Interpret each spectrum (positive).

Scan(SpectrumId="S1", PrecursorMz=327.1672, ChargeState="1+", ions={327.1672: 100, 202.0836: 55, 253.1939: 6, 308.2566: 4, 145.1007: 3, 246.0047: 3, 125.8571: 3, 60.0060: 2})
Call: C17H24N2NaO3+; most likely C17H24N2O3 as [M+Na]+. No structure assigned. A better scan would help confirm this. Observed at 3.9 min.

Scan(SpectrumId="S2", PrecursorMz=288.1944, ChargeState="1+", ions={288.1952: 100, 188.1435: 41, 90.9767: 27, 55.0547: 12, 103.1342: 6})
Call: Best ion formula, uncertain: C18H26NO2+. A better scan would help confirm this. Observed at 3.9 min.

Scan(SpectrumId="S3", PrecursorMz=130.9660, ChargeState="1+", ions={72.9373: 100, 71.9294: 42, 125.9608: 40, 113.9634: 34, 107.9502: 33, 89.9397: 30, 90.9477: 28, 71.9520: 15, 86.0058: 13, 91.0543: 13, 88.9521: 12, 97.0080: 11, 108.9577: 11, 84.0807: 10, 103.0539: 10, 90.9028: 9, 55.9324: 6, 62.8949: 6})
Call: Reads as inorganic or metal-containing ion. Observed at 3.9 min.

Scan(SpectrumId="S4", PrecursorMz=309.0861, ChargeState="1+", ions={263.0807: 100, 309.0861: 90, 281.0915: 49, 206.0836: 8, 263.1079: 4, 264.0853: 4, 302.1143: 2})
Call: Precursor loses CO to 281.0915, CH2O2 to 263.0807. Fragment formulas: 281.0915 C16H13N2O3+, 263.0807 C16H11N2O2+. [M+H]+ of C17H12N2O4, probably Flazin, O=C(O)c1cc2c([nH]c3ccccc32)c(-c2ccc(CO)o2)n1. Observed at 3.8 min.
Candidates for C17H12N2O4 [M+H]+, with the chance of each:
Flazin, O=C(O)c1cc2c([nH]c3ccccc32)c(-c2ccc(CO)o2)n1 75%
not listed 25%

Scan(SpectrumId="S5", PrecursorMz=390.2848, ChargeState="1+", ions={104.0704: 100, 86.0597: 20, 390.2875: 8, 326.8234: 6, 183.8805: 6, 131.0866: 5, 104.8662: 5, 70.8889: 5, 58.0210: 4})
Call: Best ion formula, uncertain: C20H40NO6+. A better scan would help confirm this. Observed at 3.9 min.

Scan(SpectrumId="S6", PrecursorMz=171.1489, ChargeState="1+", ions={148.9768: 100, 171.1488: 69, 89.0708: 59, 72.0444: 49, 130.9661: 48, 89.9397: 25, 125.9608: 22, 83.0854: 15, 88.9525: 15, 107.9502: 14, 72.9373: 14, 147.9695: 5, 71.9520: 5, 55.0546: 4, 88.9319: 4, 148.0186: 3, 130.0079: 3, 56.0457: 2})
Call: Assigned ions: 89.0708 C3H9N2O+, 72.0444 C3H6NO+. Best ion formula, uncertain: C9H19N2O+. Much of the strong signal is not assigned to this ion. Observed at 3.8 min.

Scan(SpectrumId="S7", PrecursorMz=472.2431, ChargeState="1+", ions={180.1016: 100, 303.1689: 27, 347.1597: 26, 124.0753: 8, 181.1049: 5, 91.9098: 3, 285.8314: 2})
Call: Best ion formula, uncertain: C25H34N3O6+. This ion alone may not settle the call. Observed at 3.8 min.

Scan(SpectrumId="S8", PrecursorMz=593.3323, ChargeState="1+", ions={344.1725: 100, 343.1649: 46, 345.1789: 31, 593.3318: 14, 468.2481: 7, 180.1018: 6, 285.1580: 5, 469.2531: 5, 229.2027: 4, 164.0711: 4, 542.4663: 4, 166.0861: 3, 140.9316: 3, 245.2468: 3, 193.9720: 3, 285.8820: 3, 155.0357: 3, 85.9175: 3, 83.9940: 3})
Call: Main product ions: 468.2481 C26H34N3O5+, 345.1789 C19H25N2O4+, 343.1649 C19H23N2O4+. C33H45N4O6+; most likely C33H44N4O6 as [M+H]+. No structure assigned. Likely class: Tetrapyrroles and derivatives. Observed at 3.8 min.
Candidates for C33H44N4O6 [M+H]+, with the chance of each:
CCC1=C(C)C(Cc2[nH]c(C=C3N=C(CC4NC(=O)C(C)C4CC)C(C)=C3CCC(=O)O)c(CCC(=O)O)c2C)NC1=O (in silico) 16%
not listed 84%

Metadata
Source: Rattus norvegicus
MS platform: Q Exactive
Extract: 50% MeOH
Material: cecum
Method: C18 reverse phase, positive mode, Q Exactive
Setting: site MI
Title: CMI - SEED - Cecum Metabolomics
Accession: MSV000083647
